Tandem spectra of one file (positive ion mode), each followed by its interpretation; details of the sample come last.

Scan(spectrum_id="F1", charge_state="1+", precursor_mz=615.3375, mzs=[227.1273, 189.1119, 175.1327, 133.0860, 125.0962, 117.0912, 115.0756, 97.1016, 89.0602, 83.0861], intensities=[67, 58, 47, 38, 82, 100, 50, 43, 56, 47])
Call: Tentative formulas, best first: C31H51O12+ (score 0.80, explains 100%). If right, neutral C31H50O12, [M+H]+. Under C31H51O12+: fragments: 227.1273 C12H19O4+, 189.1119 C9H17O4+, 175.1327 C9H19O3+, 125.0962 C8H13O+, 117.0912 C6H13O2+, 115.0756 C6H11O2+, 97.1016 C7H13+, 89.0602 C4H9O2+, 83.0861 C6H11+. Eluted at 4.8 min.

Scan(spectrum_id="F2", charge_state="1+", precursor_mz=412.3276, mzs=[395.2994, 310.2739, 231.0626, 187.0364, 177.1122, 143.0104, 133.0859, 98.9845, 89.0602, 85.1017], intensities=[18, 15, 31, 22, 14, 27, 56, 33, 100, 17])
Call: C20H46NO7+; most likely C20H42O7 as [M+NH4]+. No structure assigned. A better scan would help confirm this. Eluted at 4.8 min.
Assigned peaks: 395.2994 C20H43O7+ (NH3 lost); 310.2739 C19H36NO2+ (CH10O5 lost); 177.1122 C8H17O4+; 89.0602 C4H9O2+; 85.1017 C6H13+
Candidates for C20H42O7 [M+NH4]+, with the chance of each: CCCCCCCCOCCOCCOCCOCCOCCOCCO (0.31); CCCCC(CC)COCCOCCOCCOCCOCCOCCO (0.03); none of these (0.66)

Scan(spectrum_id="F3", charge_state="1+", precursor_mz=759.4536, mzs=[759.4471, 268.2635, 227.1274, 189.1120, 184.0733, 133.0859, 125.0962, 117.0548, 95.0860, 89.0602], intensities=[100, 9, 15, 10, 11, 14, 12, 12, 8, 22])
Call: By mass alone: 125.0962 C8H13O+, 117.0548 C5H9O3+, 95.0860 C7H11+, 89.0602 C4H9O2+. Commonly read as 89.0602 (polyethylene glycol unit), though other structures fit. Tentative formulas, best first: C39H67O14+ (score 0.22, explains 87%). Eluted at 4.9 min.

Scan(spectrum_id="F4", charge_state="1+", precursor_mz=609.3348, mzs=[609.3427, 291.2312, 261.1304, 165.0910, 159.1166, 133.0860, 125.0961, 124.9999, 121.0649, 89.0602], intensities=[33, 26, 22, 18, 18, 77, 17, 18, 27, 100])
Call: By mass alone: 159.1166 C12H15+, 125.0961 C8H13O+, 121.0649 C8H9O+, 89.0602 C4H9O2+. Commonly read as 89.0602 (polyethylene glycol unit), though other structures fit. Eluted at 4.9 min.

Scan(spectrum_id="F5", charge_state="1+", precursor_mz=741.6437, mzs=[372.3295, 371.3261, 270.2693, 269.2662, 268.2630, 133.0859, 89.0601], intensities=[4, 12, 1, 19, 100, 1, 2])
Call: Best ion formula, uncertain: C42H85N4O6+. Eluted at 4.9 min.
Assigned peaks: 371.3261 C21H43N2O3+; 268.2630 C17H34NO+
Candidates for C21H42N2O3 [2M+H]+, with the chance of each: Myristamidopropyl betaine, CCCCCCCCCCCCCC(=O)NCCC[N+](C)(C)CC(=O)[O-] (0.30); none of these (0.70)

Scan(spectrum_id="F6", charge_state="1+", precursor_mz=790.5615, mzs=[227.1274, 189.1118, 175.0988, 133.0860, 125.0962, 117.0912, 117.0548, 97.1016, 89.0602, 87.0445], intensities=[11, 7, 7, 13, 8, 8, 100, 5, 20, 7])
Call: By mass alone: 125.0962 C8H13O+, 117.0912 C6H13O2+, 117.0548 C5H9O3+, 97.1016 C7H13+, 89.0602 C4H9O2+, 87.0445 C4H7O2+. Commonly read as 89.0602 (polyethylene glycol unit), though other structures fit. Eluted at 5.0 min.

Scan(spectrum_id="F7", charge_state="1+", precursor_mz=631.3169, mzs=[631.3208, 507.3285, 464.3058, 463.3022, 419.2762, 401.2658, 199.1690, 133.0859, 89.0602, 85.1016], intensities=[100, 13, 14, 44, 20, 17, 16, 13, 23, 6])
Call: By mass alone: 89.0602 C4H9O2+, 85.1016 C6H13+. Commonly read as 89.0602 (polyethylene glycol unit), though other structures fit. Eluted at 5.0 min.

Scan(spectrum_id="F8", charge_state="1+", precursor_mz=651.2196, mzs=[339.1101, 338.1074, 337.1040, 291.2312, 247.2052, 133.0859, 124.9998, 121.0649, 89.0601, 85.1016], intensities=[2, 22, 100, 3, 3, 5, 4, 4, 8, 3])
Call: Best ion formula, uncertain: C36H36NaO10+. Eluted at 5.1 min.
Assigned peaks: 337.1040 C18H18NaO5+

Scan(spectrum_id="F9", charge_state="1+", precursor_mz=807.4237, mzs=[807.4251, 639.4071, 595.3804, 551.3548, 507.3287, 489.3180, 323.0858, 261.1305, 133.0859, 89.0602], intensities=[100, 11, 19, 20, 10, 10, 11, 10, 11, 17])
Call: By mass alone: 89.0602 C4H9O2+. Commonly read as 89.0602 (polyethylene glycol unit), though other structures fit. Eluted at 5.1 min.

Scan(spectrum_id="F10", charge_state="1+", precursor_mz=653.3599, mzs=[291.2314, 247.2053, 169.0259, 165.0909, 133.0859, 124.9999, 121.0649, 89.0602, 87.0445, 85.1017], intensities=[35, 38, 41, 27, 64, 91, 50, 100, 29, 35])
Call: By mass alone: 121.0649 C8H9O+, 89.0602 C4H9O2+, 87.0445 C4H7O2+, 85.1017 C6H13+. Commonly read as 89.0602 (polyethylene glycol unit), though other structures fit. Eluted at 5.1 min.

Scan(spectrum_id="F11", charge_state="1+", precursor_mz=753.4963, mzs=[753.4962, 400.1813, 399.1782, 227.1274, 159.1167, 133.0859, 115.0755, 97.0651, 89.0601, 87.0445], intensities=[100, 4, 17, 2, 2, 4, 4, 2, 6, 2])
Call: [M+Na]+ of C36H74O14; a weak lead is CCCCCCCCCCOCCOCCOCCOCCOCCOCCOCCOCCOCCOCCOCCOCCOCCO or something close to it. Class: Organooxygen compounds. This ion alone may not settle the call. Eluted at 5.2 min.
Assigned peaks: 753.4962 C36H74NaO14+ (precursor); 227.1274 C12H19O4+; 159.1167 C12H15+; 115.0755 C6H11O2+; 97.0651 C6H9O+; 89.0601 C4H9O2+; 87.0445 C4H7O2+

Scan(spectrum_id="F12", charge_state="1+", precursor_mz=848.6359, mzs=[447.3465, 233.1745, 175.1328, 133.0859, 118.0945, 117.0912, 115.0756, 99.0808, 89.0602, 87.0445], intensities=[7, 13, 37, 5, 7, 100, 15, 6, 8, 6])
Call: By mass alone: 117.0912 C6H13O2+, 115.0756 C6H11O2+, 99.0808 C6H11O+, 89.0602 C4H9O2+, 87.0445 C4H7O2+. Eluted at 5.2 min.

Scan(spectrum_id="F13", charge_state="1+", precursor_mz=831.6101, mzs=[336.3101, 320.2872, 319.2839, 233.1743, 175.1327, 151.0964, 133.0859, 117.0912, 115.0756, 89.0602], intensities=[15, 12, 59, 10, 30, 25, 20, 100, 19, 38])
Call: By mass alone: 117.0912 C6H13O2+, 115.0756 C6H11O2+, 89.0602 C4H9O2+. Commonly read as 89.0602 (polyethylene glycol unit), though other structures fit. Eluted at 5.3 min.

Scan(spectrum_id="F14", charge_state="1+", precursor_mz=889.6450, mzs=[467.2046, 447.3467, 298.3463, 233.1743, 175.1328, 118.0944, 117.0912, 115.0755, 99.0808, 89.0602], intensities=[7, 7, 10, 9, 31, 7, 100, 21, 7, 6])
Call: [M+H]+ of C45H92O16, probably CC(O)COC(C)COC(C)COC(C)COC(C)COC(C)COC(C)COC(C)COC(C)COC(C)COC(C)COC(C)COC(C)COC(C)COC(C)CO. Eluted at 5.4 min.
Assigned peaks: 447.3467 C28H47O4+; 233.1743 C12H25O4+; 175.1328 C9H19O3+; 117.0912 C6H13O2+; 115.0755 C6H11O2+; 99.0808 C6H11O+; 89.0602 C4H9O2+ (*COC(C)CO)
Candidates for C45H92O16 [M+H]+, with the chance of each: CC(O)COC(C)COC(C)COC(C)COC(C)COC(C)COC(C)COC(C)COC(C)COC(C)COC(C)COC(C)COC(C)COC(C)COC(C)CO (0.72); none of these (0.28)

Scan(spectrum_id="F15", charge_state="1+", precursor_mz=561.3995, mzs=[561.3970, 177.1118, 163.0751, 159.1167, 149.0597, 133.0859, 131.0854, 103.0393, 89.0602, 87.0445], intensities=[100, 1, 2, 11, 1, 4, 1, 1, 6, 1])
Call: C28H58NaO9+; most likely C28H58O9 as [M+Na]+. No structure assigned. This ion alone may not settle the call. Eluted at 5.4 min.
Assigned peaks: 561.3970 C28H58NaO9+ (precursor); 177.1118 C8H17O4+; 163.0751 C10H11O2+; 159.1167 C12H15+; 149.0597 C9H9O2+; 131.0854 C10H11+; 103.0393 C4H7O3+; 89.0602 C4H9O2+; 87.0445 C4H7O2+

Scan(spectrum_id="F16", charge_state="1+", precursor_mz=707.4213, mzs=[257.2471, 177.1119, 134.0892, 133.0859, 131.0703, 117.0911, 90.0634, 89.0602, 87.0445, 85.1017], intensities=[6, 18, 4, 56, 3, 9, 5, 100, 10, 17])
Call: [M+H]+ of C32H66O14S; a weak lead is CCCCCCCCCCCCOCCOCCOCCOCCOCCOCCOCCOCCOCCOCCOS(=O)(=O)O or something close to it. A better scan would help confirm this. Eluted at 5.4 min.
Assigned peaks: 257.2471 C16H33O2+; 177.1119 C8H17O4+; 117.0911 C6H13O2+; 89.0602 C4H9O2+; 87.0445 C4H7O2+; 85.1017 C6H13+
Candidates for C32H66O14S [M+H]+, with the chance of each: CCCCCCCCCCCCOCCOCCOCCOCCOCCOCCOCCOCCOCCOCCOS(=O)(=O)O (0.56); none of these (0.44)

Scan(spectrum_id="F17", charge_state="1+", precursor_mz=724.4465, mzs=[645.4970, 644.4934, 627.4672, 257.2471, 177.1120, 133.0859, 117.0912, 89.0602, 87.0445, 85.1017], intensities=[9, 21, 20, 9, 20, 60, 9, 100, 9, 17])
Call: [M+NH4]+ of C32H66O14S; a weak lead is CCCCCCCCCCCCOCCOCCOCCOCCOCCOCCOCCOCCOCCOCCOS(=O)(=O)O or something close to it. Eluted at 5.4 min.
Assigned peaks: 627.4672 C32H67O11+ (H3NO3S lost); 257.2471 C16H33O2+; 177.1120 C8H17O4+; 117.0912 C6H13O2+; 89.0602 C4H9O2+; 87.0445 C4H7O2+; 85.1017 C6H13+
Candidates for C32H66O14S [M+NH4]+, with the chance of each: CCCCCCCCCCCCOCCOCCOCCOCCOCCOCCOCCOCCOCCOCCOS(=O)(=O)O (0.65); none of these (0.35)

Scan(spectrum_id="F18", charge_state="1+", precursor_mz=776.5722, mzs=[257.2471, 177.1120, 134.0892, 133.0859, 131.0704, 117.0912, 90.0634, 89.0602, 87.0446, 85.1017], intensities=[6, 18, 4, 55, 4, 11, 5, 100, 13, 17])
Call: C38H82NO14+; most likely C38H78O14 as [M+NH4]+. No structure assigned. Eluted at 5.5 min.
Assigned peaks: 257.2471 C16H33O2+; 177.1120 C8H17O4+; 131.0704 C6H11O3+; 117.0912 C6H13O2+; 89.0602 C4H9O2+; 87.0446 C4H7O2+; 85.1017 C6H13+
Candidates for C38H78O14 [M+NH4]+, with the chance of each: CCCCCCCCCCCCOCCOCCOCCOCCOCCOCCOCCOCCOCCOCCOCCOCCOCCO (0.47); none of these (0.53)

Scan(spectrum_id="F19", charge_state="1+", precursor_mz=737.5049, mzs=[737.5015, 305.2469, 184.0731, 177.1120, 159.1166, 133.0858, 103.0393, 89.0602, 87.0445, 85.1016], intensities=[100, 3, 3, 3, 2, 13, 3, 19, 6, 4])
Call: C36H74NaO13+; most likely C36H74O13 as [M+Na]+. No structure assigned. This ion alone may not settle the call. Eluted at 5.5 min.
Assigned peaks: 737.5015 C36H74NaO13+ (precursor); 305.2469 C20H33O2+; 184.0731 C9H12O4+•; 177.1120 C8H17O4+; 159.1166 C12H15+; 103.0393 C4H7O3+; 89.0602 C4H9O2+; 87.0445 C4H7O2+; 85.1016 C6H13+

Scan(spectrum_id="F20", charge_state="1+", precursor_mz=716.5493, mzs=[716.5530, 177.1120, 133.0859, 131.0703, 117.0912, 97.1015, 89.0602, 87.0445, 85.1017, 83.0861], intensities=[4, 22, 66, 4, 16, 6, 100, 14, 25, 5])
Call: [M+NH4]+ of C36H74O12; a weak lead is CCCCCCCCCCCCCCOCCOCCOCCOCCOCCOCCOCCOCCOCCOCCOCCO or something close to it. Eluted at 5.6 min.
Assigned peaks: 716.5530 C36H78NO12+ (precursor); 177.1120 C8H17O4+; 131.0703 C6H11O3+; 117.0912 C6H13O2+; 97.1015 C7H13+; 89.0602 C4H9O2+; 87.0445 C4H7O2+; 85.1017 C6H13+; 83.0861 C6H11+
Candidates for C36H74O12 [M+NH4]+, with the chance of each: CCCCCCCCCCCCCCOCCOCCOCCOCCOCCOCCOCCOCCOCCOCCOCCO (0.68); none of these (0.32)

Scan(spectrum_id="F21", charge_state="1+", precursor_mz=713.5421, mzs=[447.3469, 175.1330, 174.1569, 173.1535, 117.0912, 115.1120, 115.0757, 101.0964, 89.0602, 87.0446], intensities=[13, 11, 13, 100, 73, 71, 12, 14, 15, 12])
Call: By mass alone: 173.1535 C10H21O2+, 117.0912 C6H13O2+, 115.1120 C7H15O+, 115.0757 C6H11O2+, 101.0964 C6H13O+, 89.0602 C4H9O2+, 87.0446 C4H7O2+. Commonly read as 89.0602 (polyethylene glycol unit), though other structures fit. Tentative formulas, best first: C37H77O12+ (score 0.23, explains 87%). Eluted at 5.7 min.

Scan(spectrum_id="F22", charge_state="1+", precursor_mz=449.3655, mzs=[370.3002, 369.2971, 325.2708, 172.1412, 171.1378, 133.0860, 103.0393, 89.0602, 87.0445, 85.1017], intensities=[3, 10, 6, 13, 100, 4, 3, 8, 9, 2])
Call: By mass alone: 89.0602 C4H9O2+, 87.0445 C4H7O2+. Tentative formulas, best first: C25H53O4S+ (score 0.11, explains 53%). Eluted at 5.7 min.

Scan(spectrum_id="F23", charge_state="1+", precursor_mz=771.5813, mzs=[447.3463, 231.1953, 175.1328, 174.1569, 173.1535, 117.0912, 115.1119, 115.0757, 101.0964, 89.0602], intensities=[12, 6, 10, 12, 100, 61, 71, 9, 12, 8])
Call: C40H83O13+; most likely C40H82O13 as [M+H]+. No structure assigned. Class: Organooxygen compounds. Eluted at 5.8 min.
Assigned peaks: 231.1953 C13H27O3+; 175.1328 C9H19O3+; 173.1535 C10H21O2+; 117.0912 C6H13O2+; 115.1119 C7H15O+; 115.0757 C6H11O2+; 101.0964 C6H13O+; 89.0602 C4H9O2+
Candidates for C40H82O13 [M+H]+, with the chance of each: CCCCOC(C)COC(C)COC(C)COC(C)COC(C)COC(C)COC(C)COC(C)COC(C)COC(C)COC(C)COC(C)CO (0.16); CCCCOCC(C)OCC(C)OCC(C)OCC(C)OCC(C)OCC(C)OCC(C)OCC(C)OCC(C)OCC(C)OCC(C)OCC(C)O (0.15); CCCCOCCCOCCCOCCCOCCCOCCCOCCCOCCCOCCCOCCCOCCCOCCCOCCCO (0.04); none of these (0.65)

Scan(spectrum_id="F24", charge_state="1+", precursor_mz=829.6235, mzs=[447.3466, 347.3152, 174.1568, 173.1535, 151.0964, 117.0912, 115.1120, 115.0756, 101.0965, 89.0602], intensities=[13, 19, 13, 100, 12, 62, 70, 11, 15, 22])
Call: Best ion formula, uncertain: C43H89O14+. This ion alone may not settle the call. Eluted at 5.8 min.
Assigned peaks: 447.3466 C28H47O4+; 347.3152 C20H43O4+; 173.1535 C10H21O2+; 151.0964 C6H15O4+; 117.0912 C6H13O2+; 115.1120 C7H15O+; 115.0756 C6H11O2+; 101.0965 C6H13O+; 89.0602 C4H9O2+

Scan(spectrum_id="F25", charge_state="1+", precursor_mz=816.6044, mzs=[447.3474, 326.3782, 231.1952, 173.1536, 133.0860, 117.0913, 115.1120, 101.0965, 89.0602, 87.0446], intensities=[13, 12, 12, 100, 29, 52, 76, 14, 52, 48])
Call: By mass alone: 173.1536 C10H21O2+, 117.0913 C6H13O2+, 115.1120 C7H15O+, 101.0965 C6H13O+, 89.0602 C4H9O2+, 87.0446 C4H7O2+. Commonly read as 89.0602 (polyethylene glycol unit), though other structures fit. Eluted at 5.9 min.

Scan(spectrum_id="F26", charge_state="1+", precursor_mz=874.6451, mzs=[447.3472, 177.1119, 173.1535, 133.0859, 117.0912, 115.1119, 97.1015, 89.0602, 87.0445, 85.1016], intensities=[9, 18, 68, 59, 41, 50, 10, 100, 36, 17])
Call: By mass alone: 173.1535 C10H21O2+, 117.0912 C6H13O2+, 115.1119 C7H15O+, 97.1015 C7H13+, 89.0602 C4H9O2+, 87.0445 C4H7O2+, 85.1016 C6H13+. Commonly read as 89.0602 (polyethylene glycol unit), though other structures fit. Eluted at 6.0 min.

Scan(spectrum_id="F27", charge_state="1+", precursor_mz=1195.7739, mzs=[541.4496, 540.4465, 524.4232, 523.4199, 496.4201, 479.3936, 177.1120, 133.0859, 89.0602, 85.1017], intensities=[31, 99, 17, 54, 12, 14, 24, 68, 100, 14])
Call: By mass alone: 89.0602 C4H9O2+, 85.1017 C6H13+. Commonly read as 89.0602 (polyethylene glycol unit), though other structures fit. Eluted at 6.0 min.

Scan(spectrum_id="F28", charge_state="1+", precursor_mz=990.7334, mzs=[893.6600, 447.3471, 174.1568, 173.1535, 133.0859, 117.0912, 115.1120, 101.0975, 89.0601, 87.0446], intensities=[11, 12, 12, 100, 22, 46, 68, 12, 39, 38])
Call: By mass alone: 173.1535 C10H21O2+, 117.0912 C6H13O2+, 115.1120 C7H15O+, 89.0601 C4H9O2+, 87.0446 C4H7O2+. Commonly read as 89.0601 (polyethylene glycol unit), though other structures fit. Eluted at 6.1 min.

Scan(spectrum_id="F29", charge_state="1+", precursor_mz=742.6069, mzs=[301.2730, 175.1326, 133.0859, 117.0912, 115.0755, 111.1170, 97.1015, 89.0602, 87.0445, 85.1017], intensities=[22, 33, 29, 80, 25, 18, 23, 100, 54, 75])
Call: C39H84NO11+; most likely C39H80O11 as [M+NH4]+. No structure assigned. Eluted at 6.2 min.
Assigned peaks: 301.2730 C18H37O3+; 175.1326 C9H19O3+; 117.0912 C6H13O2+; 115.0755 C6H11O2+; 111.1170 C8H15+; 97.1015 C7H13+; 87.0445 C4H7O2+; 85.1017 C6H13+

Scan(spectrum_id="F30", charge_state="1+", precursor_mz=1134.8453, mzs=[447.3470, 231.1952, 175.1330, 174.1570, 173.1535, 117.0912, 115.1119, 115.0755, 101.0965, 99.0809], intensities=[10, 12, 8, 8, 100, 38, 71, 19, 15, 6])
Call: By mass alone: 117.0912 C6H13O2+, 115.1119 C7H15O+, 115.0755 C6H11O2+, 101.0965 C6H13O+, 99.0809 C6H11O+. Eluted at 6.4 min.

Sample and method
Source given for the study: drinking fountain
MS platform: Q Exactive
Preparation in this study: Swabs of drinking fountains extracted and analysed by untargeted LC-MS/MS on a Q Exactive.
Setting: public drinking fountain
Material: drinking fountain swab
Title: Wide MS Course Human Habitat Group 5
Tags: Metabolomics, Meta-metabolimcs
